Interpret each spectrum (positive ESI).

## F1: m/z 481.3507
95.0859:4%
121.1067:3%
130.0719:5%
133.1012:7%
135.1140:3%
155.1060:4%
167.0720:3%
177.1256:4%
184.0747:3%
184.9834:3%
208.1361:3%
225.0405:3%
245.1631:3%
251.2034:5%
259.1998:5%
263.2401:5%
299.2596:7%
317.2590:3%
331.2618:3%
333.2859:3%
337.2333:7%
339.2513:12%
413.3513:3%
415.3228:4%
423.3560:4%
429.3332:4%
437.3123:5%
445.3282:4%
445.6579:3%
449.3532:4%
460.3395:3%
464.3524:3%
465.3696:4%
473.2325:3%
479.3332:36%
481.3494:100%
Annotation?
Ion formula probably C26H50NaO6+. This scan alone may not settle the call. Eluted at 572 s.

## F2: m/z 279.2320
79.0515:3%
81.0692:33% C6H9+
82.0715:3%
91.0549:3% C7H7+
92.0579:3%
95.0860:48% C7H11+
109.1011:47% C8H13+
110.1055:4%
115.9634:3%
121.0995:4%
123.1157:32%
124.1225:4%
125.0964:4% C8H13O+
125.1298:3%
133.0980:5%
135.1079:3%
137.1337:18%
149.1003:4%
149.1318:10% C11H17+
154.1313:3%
161.1348:10%
163.1135:4%
163.1419:3%
187.1475:3%
195.1400:3%
199.1343:3%
208.9773:4%
209.1583:8%
217.1944:3% C16H25+ loss of C2H6O2
223.1696:4% C14H23O2+ loss of C4H8
237.1846:3% C15H25O2+ loss of C3H6
243.1938:4%
243.2191:4%
261.2177:8%
262.2263:7%
279.2326:100% C18H31O2+ (precursor)
Which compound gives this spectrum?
The ion is C18H31O2+. This scan alone may not settle the call. Eluted at 567 s.

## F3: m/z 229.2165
75.0437:2% C3H7O2+
81.0684:3%
83.0500:5% C5H7O+
83.0856:12% C6H11+
84.0889:3%
85.1011:22% C6H13+
89.0597:21%
90.0584:2%
95.0839:4%
97.0643:6% C6H9O+
97.1014:7% C7H13+
101.0576:8%
103.0769:28%
104.0827:4%
107.0901:2%
110.1079:2%
111.0801:4% C7H11O+
111.1175:4% C8H15+
114.9798:2%
115.0723:2%
117.0229:2%
117.0902:9% C6H13O2+
121.0997:5%
125.0945:4%
125.1334:2% C9H17+
131.1090:6%
135.1167:4%
139.1132:2%
145.9279:2%
146.1277:3%
159.1387:3% C9H19O2+ loss of C5H10
177.1549:3%
191.1566:3%
191.1815:4%
209.1922:3%
229.2167:100% C14H29O2+ (precursor)
What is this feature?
The ion is C14H29O2+. Class: Fatty Acyls. This scan alone may not settle the call. Eluted at 569 s.

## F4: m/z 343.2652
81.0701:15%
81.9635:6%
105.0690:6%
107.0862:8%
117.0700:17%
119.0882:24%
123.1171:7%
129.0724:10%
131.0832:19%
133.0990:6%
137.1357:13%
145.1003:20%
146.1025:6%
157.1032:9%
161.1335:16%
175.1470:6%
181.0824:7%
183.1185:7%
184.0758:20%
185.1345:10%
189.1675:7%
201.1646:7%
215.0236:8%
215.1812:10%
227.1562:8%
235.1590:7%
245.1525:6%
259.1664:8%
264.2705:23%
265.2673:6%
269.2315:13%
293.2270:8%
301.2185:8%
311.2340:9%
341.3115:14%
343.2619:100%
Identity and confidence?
Mass differences fit C3H6 to 301.2185. By mass alone: 123.1171 C9H15+, 117.0700 C9H9+, 81.0701 C6H9+. Formula: undetermined. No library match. Eluted at 579 s.

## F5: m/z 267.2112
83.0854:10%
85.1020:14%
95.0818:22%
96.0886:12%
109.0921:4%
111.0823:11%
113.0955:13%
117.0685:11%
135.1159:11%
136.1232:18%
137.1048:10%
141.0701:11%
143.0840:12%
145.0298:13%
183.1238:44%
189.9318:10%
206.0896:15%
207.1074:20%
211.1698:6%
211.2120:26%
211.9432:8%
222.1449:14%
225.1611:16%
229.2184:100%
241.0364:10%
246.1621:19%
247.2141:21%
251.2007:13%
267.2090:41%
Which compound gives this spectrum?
Ion formula probably C20H27+. This scan alone may not settle the call. Some main peaks are unassigned, so the spectrum may be mixed. Eluted at 569 s.

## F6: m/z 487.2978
263.0470:44% C13H12O4P+
263.2405:5%
264.0482:4%
281.2461:5%
319.1093:37% C17H20O4P+
320.1130:11%
375.1728:90% C21H28O4P+
376.1753:17%
431.2351:100% C25H36O4P+ loss of C4H8
432.2392:28%
487.2965:58% C29H44O4P+ (precursor)
Identity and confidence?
Likely formula C29H43O4P ([M+H]+, ion C29H44O4P+). This scan alone may not settle the call. Eluted at 575 s.
Candidates for C29H43O4P [M+H]+, with the chance of each: CC(C)(C)c1cc2c(c(C(C)(C)C)c1)OP(=O)(O)Oc1c(cc(C(C)(C)C)cc1C(C)(C)C)C2 0.32; other 0.68

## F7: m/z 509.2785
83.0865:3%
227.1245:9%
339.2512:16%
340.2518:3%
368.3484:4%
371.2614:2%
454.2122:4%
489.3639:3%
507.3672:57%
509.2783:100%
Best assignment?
Ion formula probably C29H43NaO4P+. Another ion of the same compound would help confirm this. Eluted at 574 s.

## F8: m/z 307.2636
81.0693:82% C6H9+
83.0855:13% C6H11+
93.0696:27% C7H9+
95.0491:17% C6H7O+
95.0856:100% C7H11+
96.0883:20%
97.0675:15%
97.1001:16%
107.0868:18%
109.0644:28% C7H9O+
109.0994:40%
121.1020:25% C9H13+
123.1172:28% C9H15+
133.1030:16%
137.1328:32% C10H17+
145.1008:14% C11H13+
149.1328:25% C11H17+
151.1130:14%
151.1473:28% C11H19+
161.1343:40%
163.1460:18%
165.1625:18%
169.1241:14%
176.1472:17%
177.1199:17%
177.1638:17% C13H21+
179.1439:15% C12H19O+
191.1494:14%
203.1253:16%
243.2131:36%
244.2129:17%
249.2207:14% C17H29O+ loss of C3H6O
261.2254:18%
265.1690:15%
277.2159:63% C18H29O2+ loss of C2H6
307.2621:81% C20H35O2+ (precursor)
Identity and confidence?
Tentatively the lipid FA 18:3 ethyl ester (C20H34O2, [M+H]+). Eluted at 579 s.

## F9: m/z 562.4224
86.0953:4%
104.1070:82% C5H14NO+
109.1040:4%
124.9978:20%
173.0799:5%
184.0743:29% C5H15NO4P+
185.0772:4%
337.1950:5%
523.2767:7%
524.2886:5%
559.3991:3%
560.4084:25%
562.4261:100% C30H61NO6P+ (precursor)
Annotation?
Tentatively the lipid LPC O-22:2 (C30H60NO6P, [M+H]+). Eluted at 564 s.

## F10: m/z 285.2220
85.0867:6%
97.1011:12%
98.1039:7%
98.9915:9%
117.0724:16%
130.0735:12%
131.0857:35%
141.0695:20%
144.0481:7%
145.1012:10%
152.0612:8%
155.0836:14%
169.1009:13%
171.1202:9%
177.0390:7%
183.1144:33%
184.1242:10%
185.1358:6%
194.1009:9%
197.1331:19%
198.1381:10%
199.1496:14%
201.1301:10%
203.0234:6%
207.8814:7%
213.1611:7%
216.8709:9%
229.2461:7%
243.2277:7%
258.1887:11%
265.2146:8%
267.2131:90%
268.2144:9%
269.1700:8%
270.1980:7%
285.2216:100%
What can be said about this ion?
The ion is C20H29O+. This scan alone may not settle the call. Eluted at 569 s.

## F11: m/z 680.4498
125.0003:7% C2H6O4P+
184.0733:100% C5H15NO4P+
185.0775:11%
680.4503:39% C34H67NO10P+ (precursor)
What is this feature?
Likely formula C34H66NO10P ([M+H]+, ion C34H67NO10P+). Class: Glycerophospholipids. This scan alone may not settle the call. Eluted at 576 s.

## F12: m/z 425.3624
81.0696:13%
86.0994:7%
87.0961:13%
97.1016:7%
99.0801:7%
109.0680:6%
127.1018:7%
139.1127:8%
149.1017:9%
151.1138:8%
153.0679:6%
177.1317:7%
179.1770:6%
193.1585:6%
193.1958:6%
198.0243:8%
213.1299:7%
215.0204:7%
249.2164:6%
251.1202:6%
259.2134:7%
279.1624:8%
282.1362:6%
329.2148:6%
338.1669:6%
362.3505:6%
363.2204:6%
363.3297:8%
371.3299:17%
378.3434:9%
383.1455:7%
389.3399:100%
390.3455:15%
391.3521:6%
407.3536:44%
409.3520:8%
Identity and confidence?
The ion is C26H49O4+. Eluted at 573 s.

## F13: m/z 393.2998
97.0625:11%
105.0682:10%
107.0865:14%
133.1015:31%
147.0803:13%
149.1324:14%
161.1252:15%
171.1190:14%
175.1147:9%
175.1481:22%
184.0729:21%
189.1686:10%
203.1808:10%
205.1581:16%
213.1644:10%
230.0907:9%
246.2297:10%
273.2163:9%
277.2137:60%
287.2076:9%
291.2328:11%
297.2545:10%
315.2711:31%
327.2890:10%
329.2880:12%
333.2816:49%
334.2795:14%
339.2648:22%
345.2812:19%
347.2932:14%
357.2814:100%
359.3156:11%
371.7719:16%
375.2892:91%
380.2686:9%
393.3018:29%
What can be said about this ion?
Ion formula probably C24H41O4+. Eluted at 578 s.

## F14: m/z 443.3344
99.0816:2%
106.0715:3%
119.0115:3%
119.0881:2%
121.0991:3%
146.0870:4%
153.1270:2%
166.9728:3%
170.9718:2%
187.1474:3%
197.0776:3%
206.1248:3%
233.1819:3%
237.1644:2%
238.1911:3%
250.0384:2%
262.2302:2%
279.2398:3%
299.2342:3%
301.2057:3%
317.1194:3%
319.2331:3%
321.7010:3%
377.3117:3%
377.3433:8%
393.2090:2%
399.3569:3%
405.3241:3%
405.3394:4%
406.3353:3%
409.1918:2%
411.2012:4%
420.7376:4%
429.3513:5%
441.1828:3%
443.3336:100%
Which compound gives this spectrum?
Ion formula probably C23H48NaO6+. Another ion of the same compound would help confirm this. Eluted at 565 s.

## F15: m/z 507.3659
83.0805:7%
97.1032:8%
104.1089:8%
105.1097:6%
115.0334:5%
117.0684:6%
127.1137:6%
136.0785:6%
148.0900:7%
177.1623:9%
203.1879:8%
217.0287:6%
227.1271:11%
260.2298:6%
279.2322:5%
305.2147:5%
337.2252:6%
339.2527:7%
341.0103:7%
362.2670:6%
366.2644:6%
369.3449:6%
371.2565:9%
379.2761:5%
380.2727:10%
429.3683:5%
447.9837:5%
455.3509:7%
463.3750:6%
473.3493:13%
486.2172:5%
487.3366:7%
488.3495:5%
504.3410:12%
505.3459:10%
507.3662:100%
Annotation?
Ion formula probably C28H52NaO6+. This scan alone may not settle the call. Eluted at 566 s.

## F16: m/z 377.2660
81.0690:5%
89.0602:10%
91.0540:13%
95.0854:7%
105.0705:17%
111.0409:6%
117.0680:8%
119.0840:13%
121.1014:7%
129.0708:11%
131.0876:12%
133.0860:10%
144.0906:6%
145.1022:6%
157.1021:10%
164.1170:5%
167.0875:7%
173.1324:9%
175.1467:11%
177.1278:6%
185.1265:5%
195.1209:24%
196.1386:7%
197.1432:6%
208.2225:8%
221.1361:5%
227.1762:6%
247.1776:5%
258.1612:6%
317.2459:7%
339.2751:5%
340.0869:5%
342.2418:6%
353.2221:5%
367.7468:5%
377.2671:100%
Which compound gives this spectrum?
The ion is C21H38NaO4+. Another ion of the same compound would help confirm this. Eluted at 563 s.

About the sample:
Organism: Homo sapiens
MS platform: maXis 4G
Study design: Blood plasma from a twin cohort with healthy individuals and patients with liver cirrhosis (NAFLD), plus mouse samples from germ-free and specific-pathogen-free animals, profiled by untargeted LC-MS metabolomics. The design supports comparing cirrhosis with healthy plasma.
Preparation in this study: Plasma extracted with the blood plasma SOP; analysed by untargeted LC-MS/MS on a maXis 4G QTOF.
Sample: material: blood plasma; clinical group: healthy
Project: Nobel twin study blood plasma
Repository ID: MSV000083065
